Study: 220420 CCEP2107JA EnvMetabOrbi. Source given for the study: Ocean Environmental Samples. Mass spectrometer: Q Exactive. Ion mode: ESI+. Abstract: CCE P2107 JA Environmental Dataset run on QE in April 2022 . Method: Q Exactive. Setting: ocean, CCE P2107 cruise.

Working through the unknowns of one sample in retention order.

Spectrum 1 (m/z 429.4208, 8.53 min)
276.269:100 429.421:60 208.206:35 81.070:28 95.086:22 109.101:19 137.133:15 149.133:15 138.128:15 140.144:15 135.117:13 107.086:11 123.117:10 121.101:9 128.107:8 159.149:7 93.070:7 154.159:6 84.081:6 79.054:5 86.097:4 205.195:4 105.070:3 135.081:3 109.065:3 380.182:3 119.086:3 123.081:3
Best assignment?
Tentatively CC(C)=CCNCCCCN(CC=C(C)C)CC1C(C)=CCC2C(C)(C)CCCC12C or a related isomer (C29H52N2, [M+H]+). Confidence 0.51.
Peak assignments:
- m/z 79.054 C6H7+
- m/z 81.070 C6H9+
- m/z 84.081 C5H10N+
- m/z 93.070 C7H9+
- m/z 95.086 C7H11+
- m/z 107.086 C8H11+
- m/z 109.101 C8H13+
- m/z 121.101 C9H13+
- m/z 123.117 C9H15+
- m/z 135.117 C10H15+
- m/z 137.133 C10H17+
- m/z 138.128 C9H16N+
- m/z 140.144 C9H18N+
- m/z 149.133 C11H17+
- m/z 154.159 C10H20N+
- m/z 208.206 C14H26N+
- m/z 276.269 C19H34N+
- m/z 429.421 precursor
Chance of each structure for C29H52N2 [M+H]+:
- CC(C)=CCNCCCCN(CC=C(C)C)CC1C(C)=CCC2C(C)(C)CCCC12C 0.19
- CC(C)=CCCC(C)=CCCC(C)=CCNCCCCNCC=C(C)CCC=C(C)C (in silico) 0.10
- not listed 0.71

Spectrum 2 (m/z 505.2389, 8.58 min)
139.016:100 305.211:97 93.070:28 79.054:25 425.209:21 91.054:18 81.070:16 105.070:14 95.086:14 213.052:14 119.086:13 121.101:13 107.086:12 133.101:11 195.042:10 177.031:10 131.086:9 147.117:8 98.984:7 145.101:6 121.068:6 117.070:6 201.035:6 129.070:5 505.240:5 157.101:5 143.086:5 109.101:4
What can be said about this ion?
Fragments with one fitting formula: 147.117 C11H15+, 145.101 C11H13+, 133.101 C10H13+, 131.086 C10H11+, 129.070 C10H9+, 121.101 C9H13+, 119.086 C9H11+, 117.070 C9H9+, 107.086 C8H11+, 105.070 C8H9+, 95.086 C7H11+, 93.070 C7H9+, 91.054 C7H7+, 81.070 C6H9+, 79.054 C6H7+. Formula: undetermined. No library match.

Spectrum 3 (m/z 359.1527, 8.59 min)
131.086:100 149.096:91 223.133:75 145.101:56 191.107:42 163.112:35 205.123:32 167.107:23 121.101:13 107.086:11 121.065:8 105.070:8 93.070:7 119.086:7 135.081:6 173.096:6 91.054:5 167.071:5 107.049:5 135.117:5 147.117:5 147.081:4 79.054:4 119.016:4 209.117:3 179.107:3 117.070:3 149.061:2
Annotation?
C17H27O6S+; most likely C17H26O6S as [M+H]+. No structure assigned. Confidence 0.75.
Peak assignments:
- m/z 79.054 C6H7+
- m/z 91.054 C7H7+
- m/z 93.070 C7H9+
- m/z 105.070 C8H9+
- m/z 107.049 C7H7O+
- m/z 107.086 C8H11+
- m/z 119.086 C9H11+
- m/z 121.065 C8H9O+
- m/z 121.101 C9H13+
- m/z 131.086 C10H11+
- m/z 135.081 C9H11O+
- m/z 135.117 C10H15+
- m/z 145.101 C11H13+
- m/z 147.081 C10H11O+
- m/z 147.117 C11H15+
- m/z 149.096 C10H13O+
- m/z 163.112 C11H15O+
- m/z 167.071 C9H11O3+
- m/z 167.107 C10H15O2+
- m/z 173.096 C12H13O+
- m/z 191.107 C12H15O2+
- m/z 205.123 C13H17O2+
- m/z 223.133 C13H19O3+

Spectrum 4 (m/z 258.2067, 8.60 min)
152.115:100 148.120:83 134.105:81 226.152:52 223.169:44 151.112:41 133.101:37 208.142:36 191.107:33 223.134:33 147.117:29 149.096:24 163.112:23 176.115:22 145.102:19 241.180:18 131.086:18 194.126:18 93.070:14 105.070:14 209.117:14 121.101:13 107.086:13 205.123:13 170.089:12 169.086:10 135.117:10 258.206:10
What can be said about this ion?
The ion is C14H28NO3+. This scan alone may not settle the call. Some main peaks are unassigned, so the spectrum may be mixed.

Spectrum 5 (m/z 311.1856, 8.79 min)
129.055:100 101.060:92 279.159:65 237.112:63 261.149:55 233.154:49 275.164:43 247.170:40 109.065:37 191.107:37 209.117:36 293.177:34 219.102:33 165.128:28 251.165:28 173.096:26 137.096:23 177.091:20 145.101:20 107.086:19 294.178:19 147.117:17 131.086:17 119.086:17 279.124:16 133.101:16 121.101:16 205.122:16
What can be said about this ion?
C17H27O5+; most likely C17H26O5 as [M+H]+. No structure assigned. Confidence 0.78.
Peak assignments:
- m/z 101.060 C5H9O2+
- m/z 107.086 C8H11+
- m/z 109.065 C7H9O+
- m/z 119.086 C9H11+
- m/z 121.101 C9H13+
- m/z 129.055 C6H9O3+
- m/z 131.086 C10H11+
- m/z 133.101 C10H13+
- m/z 137.096 C9H13O+
- m/z 145.101 C11H13+
- m/z 147.117 C11H15+
- m/z 165.128 C11H17O+
- m/z 177.091 C11H13O2+
- m/z 191.107 C12H15O2+
- m/z 205.122 C13H17O2+
- m/z 209.117 C12H17O3+
- m/z 233.154 C15H21O2+
- m/z 237.112 C13H17O4+
- m/z 247.170 C16H23O2+
- m/z 251.165 C15H23O3+
- m/z 261.149 C16H21O3+
- m/z 275.164 C17H23O3+
- m/z 279.159 C16H23O4+

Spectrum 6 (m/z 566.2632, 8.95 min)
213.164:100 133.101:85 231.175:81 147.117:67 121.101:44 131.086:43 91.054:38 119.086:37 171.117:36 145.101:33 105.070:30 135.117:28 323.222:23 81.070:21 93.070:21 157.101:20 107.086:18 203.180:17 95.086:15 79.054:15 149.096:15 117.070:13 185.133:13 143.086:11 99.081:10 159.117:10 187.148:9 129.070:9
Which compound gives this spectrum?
Tentatively the lipid SQMG 16:4 (C25H40O11S, [M+NH4]+). Confidence 0.56.
Peak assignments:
- m/z 79.054 C6H7+
- m/z 81.070 C6H9+
- m/z 91.054 C7H7+
- m/z 93.070 C7H9+
- m/z 95.086 C7H11+
- m/z 99.081 C6H11O+
- m/z 105.070 C8H9+
- m/z 107.086 C8H11+
- m/z 117.070 C9H9+
- m/z 119.086 C9H11+
- m/z 121.101 C9H13+
- m/z 129.070 C10H9+
- m/z 131.086 C10H11+
- m/z 133.101 C10H13+
- m/z 135.117 C10H15+
- m/z 143.086 C11H11+
- m/z 145.101 C11H13+
- m/z 147.117 C11H15+
- m/z 149.096 C10H13O+
- m/z 157.101 C12H13+
- m/z 159.117 C12H15+
- m/z 171.117 C13H15+
- m/z 185.133 C14H17+
- m/z 187.148 C14H19+
- m/z 203.180 C15H23+
- m/z 213.164 C16H21+
- m/z 231.175 C16H23O+
- m/z 323.222 C19H31O4+

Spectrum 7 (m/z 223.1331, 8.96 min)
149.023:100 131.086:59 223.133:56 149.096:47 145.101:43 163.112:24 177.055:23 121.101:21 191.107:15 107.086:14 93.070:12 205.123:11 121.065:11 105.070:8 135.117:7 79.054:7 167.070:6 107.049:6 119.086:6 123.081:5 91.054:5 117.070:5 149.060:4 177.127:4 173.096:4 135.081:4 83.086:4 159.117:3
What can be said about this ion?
The ion is C13H19O3+. Confidence 1.00.
Peak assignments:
- m/z 79.054 C6H7+
- m/z 91.054 C7H7+
- m/z 93.070 C7H9+
- m/z 105.070 C8H9+
- m/z 107.049 C7H7O+
- m/z 107.086 C8H11+
- m/z 117.070 C9H9+
- m/z 119.086 C9H11+
- m/z 121.065 C8H9O+
- m/z 121.101 C9H13+
- m/z 123.081 C8H11O+
- m/z 131.086 C10H11+
- m/z 135.117 C10H15+
- m/z 145.101 C11H13+
- m/z 149.060 C9H9O2+
- m/z 149.096 C10H13O+
- m/z 163.112 C11H15O+
- m/z 167.070 C9H11O3+
- m/z 177.127 C12H17O+
- m/z 191.107 C12H15O2+
- m/z 205.123 C13H17O2+
- m/z 223.133 precursor

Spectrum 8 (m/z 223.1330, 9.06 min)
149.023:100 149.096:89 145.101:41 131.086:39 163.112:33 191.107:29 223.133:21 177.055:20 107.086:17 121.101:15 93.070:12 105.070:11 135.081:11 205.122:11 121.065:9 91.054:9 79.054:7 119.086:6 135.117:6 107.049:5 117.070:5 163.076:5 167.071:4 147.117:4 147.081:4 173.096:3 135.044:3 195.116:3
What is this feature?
The ion is C13H19O3+. Confidence 1.00.
Peak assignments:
- m/z 79.054 C6H7+
- m/z 91.054 C7H7+
- m/z 93.070 C7H9+
- m/z 105.070 C8H9+
- m/z 107.049 C7H7O+
- m/z 107.086 C8H11+
- m/z 117.070 C9H9+
- m/z 119.086 C9H11+
- m/z 121.065 C8H9O+
- m/z 121.101 C9H13+
- m/z 131.086 C10H11+
- m/z 135.081 C9H11O+
- m/z 135.117 C10H15+
- m/z 145.101 C11H13+
- m/z 149.096 C10H13O+
- m/z 163.076 C10H11O2+
- m/z 163.112 C11H15O+
- m/z 167.071 C9H11O3+
- m/z 191.107 C12H15O2+
- m/z 205.122 C13H17O2+
- m/z 223.133 precursor

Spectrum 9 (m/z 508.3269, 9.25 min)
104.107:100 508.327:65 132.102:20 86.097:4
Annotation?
[M+H]+ of C28H45NO7; probably CCC=CCC=CCC=CCC=CCC=CCC(=O)OCC(O)COC(OCC[N+](C)(C)C)C(=O)[O-] or a near isomer. Confidence 0.71.
Peak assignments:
- m/z 104.107 C5H14NO+
- m/z 132.102 C6H14NO2+
- m/z 508.327 precursor
Chance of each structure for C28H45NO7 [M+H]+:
- CCC=CCC=CCC=CCC=CCC=CCC(=O)OCC(O)COC(OCC[N+](C)(C)C)C(=O)[O-] 0.71
- not listed 0.29

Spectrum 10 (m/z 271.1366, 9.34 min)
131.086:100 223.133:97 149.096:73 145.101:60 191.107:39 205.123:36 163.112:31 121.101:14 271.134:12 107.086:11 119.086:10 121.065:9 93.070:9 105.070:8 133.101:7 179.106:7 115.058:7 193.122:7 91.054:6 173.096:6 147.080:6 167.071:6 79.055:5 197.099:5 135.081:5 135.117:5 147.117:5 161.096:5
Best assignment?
Ion formula probably C14H23O3S+. Confidence 0.75.
Peak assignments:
- m/z 79.055 C6H7+
- m/z 91.054 C7H7+
- m/z 93.070 C7H9+
- m/z 105.070 C8H9+
- m/z 107.086 C8H11+
- m/z 115.058 C6H11S+
- m/z 119.086 C9H11+
- m/z 121.065 C8H9O+
- m/z 121.101 C9H13+
- m/z 131.086 C10H11+
- m/z 133.101 C10H13+
- m/z 135.081 C9H11O+
- m/z 135.117 C10H15+
- m/z 145.101 C11H13+
- m/z 147.080 C10H11O+
- m/z 147.117 C11H15+
- m/z 149.096 C10H13O+
- m/z 161.096 C11H13O+
- m/z 163.112 C11H15O+
- m/z 167.071 C9H11O3+
- m/z 173.096 C12H13O+
- m/z 179.106 C11H15O2+
- m/z 191.107 C12H15O2+
- m/z 193.122 C12H17O2+
- m/z 197.099 C11H17OS+
- m/z 205.123 C13H17O2+
- m/z 223.133 C13H19O3+
- m/z 271.134 precursor

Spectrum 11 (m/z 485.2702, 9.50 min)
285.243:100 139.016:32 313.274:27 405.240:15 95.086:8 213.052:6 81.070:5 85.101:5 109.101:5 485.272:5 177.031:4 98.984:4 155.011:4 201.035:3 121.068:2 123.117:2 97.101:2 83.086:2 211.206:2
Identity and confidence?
Fragments with one fitting formula: 95.086 C7H11+, 81.070 C6H9+. Formula: undetermined. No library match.

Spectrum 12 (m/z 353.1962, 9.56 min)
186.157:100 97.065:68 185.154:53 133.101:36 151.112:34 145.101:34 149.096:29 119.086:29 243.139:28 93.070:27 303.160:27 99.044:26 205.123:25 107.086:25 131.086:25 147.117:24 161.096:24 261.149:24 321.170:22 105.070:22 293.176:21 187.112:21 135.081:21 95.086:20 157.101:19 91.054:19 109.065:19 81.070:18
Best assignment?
The ion is C19H29O6+. Confidence 0.99.
Peak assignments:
- m/z 81.070 C6H9+
- m/z 91.054 C7H7+
- m/z 93.070 C7H9+
- m/z 95.086 C7H11+
- m/z 97.065 C6H9O+
- m/z 99.044 C5H7O2+
- m/z 105.070 C8H9+
- m/z 107.086 C8H11+
- m/z 109.065 C7H9O+
- m/z 119.086 C9H11+
- m/z 131.086 C10H11+
- m/z 133.101 C10H13+
- m/z 135.081 C9H11O+
- m/z 145.101 C11H13+
- m/z 147.117 C11H15+
- m/z 149.096 C10H13O+
- m/z 151.112 C10H15O+
- m/z 157.101 C12H13+
- m/z 161.096 C11H13O+
- m/z 185.154 C11H21O2+
- m/z 187.112 C13H15O+
- m/z 205.123 C13H17O2+
- m/z 243.139 C16H19O2+
- m/z 261.149 C16H21O3+
- m/z 303.160 C18H23O4+
- m/z 321.170 C18H25O5+

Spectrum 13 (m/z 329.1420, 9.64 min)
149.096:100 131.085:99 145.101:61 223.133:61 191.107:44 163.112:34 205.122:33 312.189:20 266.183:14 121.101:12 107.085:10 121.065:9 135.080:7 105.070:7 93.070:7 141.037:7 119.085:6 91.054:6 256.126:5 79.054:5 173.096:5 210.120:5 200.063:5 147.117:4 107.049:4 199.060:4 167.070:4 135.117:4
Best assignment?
Ranked ion formulas (unconfirmed): C16H25O5S+ (score 0.78, explains 88%). If right, neutral C16H24O5S, [M+H]+. Under C16H25O5S+: assigned ions: 223.133 C13H19O3+, 205.122 C13H17O2+, 191.107 C12H15O2+, 173.096 C12H13O+, 163.112 C11H15O+, 149.096 C10H13O+, 147.117 C11H15+, 145.101 C11H13+, 141.037 C7H9OS+, 135.080 C9H11O+, 131.085 C10H11+, 121.101 C9H13+, 121.065 C8H9O+, 119.085 C9H11+, 107.085 C8H11+, 107.049 C7H7O+, 105.070 C8H9+, 93.070 C7H9+, 91.054 C7H7+, 79.054 C6H7+. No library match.

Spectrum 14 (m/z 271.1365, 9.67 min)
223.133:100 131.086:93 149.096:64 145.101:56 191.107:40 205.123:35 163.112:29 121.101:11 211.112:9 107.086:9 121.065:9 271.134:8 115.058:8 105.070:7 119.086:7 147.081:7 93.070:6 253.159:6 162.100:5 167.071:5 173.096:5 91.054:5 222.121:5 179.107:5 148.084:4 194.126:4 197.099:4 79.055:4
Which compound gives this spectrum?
Ion formula probably C14H23O3S+. Confidence 0.75.
Peak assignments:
- m/z 79.055 C6H7+
- m/z 91.054 C7H7+
- m/z 93.070 C7H9+
- m/z 105.070 C8H9+
- m/z 107.086 C8H11+
- m/z 115.058 C6H11S+
- m/z 119.086 C9H11+
- m/z 121.065 C8H9O+
- m/z 121.101 C9H13+
- m/z 131.086 C10H11+
- m/z 145.101 C11H13+
- m/z 147.081 C10H11O+
- m/z 149.096 C10H13O+
- m/z 163.112 C11H15O+
- m/z 167.071 C9H11O3+
- m/z 173.096 C12H13O+
- m/z 179.107 C11H15O2+
- m/z 191.107 C12H15O2+
- m/z 197.099 C11H17OS+
- m/z 205.123 C13H17O2+
- m/z 223.133 C13H19O3+
- m/z 271.134 precursor

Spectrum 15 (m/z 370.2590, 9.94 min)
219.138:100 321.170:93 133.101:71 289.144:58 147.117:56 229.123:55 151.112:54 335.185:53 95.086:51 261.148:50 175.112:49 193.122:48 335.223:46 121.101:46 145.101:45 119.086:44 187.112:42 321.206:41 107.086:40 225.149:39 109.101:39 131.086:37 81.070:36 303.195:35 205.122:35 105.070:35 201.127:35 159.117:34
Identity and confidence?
C20H36NO5+; most likely C20H32O5 as [M+NH4]+. No structure assigned. Confidence 0.84.
Peak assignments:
- m/z 81.070 C6H9+
- m/z 95.086 C7H11+
- m/z 105.070 C8H9+
- m/z 107.086 C8H11+
- m/z 109.101 C8H13+
- m/z 119.086 C9H11+
- m/z 121.101 C9H13+
- m/z 131.086 C10H11+
- m/z 133.101 C10H13+
- m/z 145.101 C11H13+
- m/z 147.117 C11H15+
- m/z 151.112 C10H15O+
- m/z 159.117 C12H15+
- m/z 175.112 C12H15O+
- m/z 187.112 C13H15O+
- m/z 193.122 C12H17O2+
- m/z 201.127 C14H17O+
- m/z 225.149 C13H21O3+
- m/z 303.195 C19H27O3+
- m/z 321.206 C19H29O4+
- m/z 335.223 C20H31O4+

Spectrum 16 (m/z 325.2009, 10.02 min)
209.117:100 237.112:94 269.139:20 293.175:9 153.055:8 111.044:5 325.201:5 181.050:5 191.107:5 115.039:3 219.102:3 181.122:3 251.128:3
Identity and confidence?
C18H29O5+; most likely C18H28O5 as [M+H]+. No structure assigned. Confidence 0.84.
Peak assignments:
- m/z 111.044 C6H7O2+
- m/z 153.055 C8H9O3+
- m/z 181.050 C9H9O4+
- m/z 191.107 C12H15O2+
- m/z 209.117 C12H17O3+
- m/z 237.112 C13H17O4+
- m/z 269.139 C14H21O5+
- m/z 293.175 C17H25O4+
- m/z 325.201 precursor

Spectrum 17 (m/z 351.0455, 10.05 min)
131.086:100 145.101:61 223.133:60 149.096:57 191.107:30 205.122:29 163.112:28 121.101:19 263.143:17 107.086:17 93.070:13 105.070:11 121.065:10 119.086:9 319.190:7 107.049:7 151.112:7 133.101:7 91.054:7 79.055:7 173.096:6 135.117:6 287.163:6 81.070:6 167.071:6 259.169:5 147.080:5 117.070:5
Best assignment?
Fragments with one fitting formula: 149.096 C10H13O+, 145.101 C11H13+, 135.117 C10H15+, 133.101 C10H13+, 131.086 C10H11+, 121.101 C9H13+, 121.065 C8H9O+, 119.086 C9H11+, 117.070 C9H9+, 107.086 C8H11+, 107.049 C7H7O+, 105.070 C8H9+, 93.070 C7H9+, 91.054 C7H7+, 81.070 C6H9+, 79.055 C6H7+. Formula: undetermined. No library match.

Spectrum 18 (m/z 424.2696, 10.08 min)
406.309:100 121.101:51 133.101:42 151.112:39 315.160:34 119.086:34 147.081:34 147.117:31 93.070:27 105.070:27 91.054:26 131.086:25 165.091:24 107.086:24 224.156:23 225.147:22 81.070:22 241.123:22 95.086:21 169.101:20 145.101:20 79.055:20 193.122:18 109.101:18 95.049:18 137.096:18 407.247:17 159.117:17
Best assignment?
C23H38NO6+; most likely C23H34O6 as [M+NH4]+. No structure assigned. Confidence 0.95.
Peak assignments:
- m/z 79.055 C6H7+
- m/z 81.070 C6H9+
- m/z 91.054 C7H7+
- m/z 93.070 C7H9+
- m/z 95.049 C6H7O+
- m/z 95.086 C7H11+
- m/z 105.070 C8H9+
- m/z 107.086 C8H11+
- m/z 109.101 C8H13+
- m/z 119.086 C9H11+
- m/z 121.101 C9H13+
- m/z 131.086 C10H11+
- m/z 133.101 C10H13+
- m/z 137.096 C9H13O+
- m/z 145.101 C11H13+
- m/z 147.081 C10H11O+
- m/z 147.117 C11H15+
- m/z 151.112 C10H15O+
- m/z 159.117 C12H15+
- m/z 165.091 C10H13O2+
- m/z 169.101 C13H13+
- m/z 193.122 C12H17O2+
- m/z 224.156 C17H20+•

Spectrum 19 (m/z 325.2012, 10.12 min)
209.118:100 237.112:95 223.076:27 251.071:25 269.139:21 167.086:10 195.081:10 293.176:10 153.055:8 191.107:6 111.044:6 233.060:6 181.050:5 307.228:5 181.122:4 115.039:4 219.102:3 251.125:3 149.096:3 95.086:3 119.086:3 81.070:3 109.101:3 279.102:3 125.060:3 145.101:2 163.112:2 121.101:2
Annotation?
Ion formula probably C18H29O5+. This scan alone may not settle the call. Confidence 0.88.
Peak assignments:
- m/z 111.044 C6H7O2+
- m/z 153.055 C8H9O3+
- m/z 167.086 C13H11+
- m/z 181.050 C9H9O4+
- m/z 181.122 C11H17O2+
- m/z 191.107 C12H15O2+
- m/z 209.118 C12H17O3+
- m/z 237.112 C13H17O4+
- m/z 269.139 C14H21O5+
Chance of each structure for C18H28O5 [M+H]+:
- Hymeglusin, CC(=CC(=O)O)C=C(C)CC(C)CCCCC1OC(=O)C1CO 0.11
- not listed 0.89
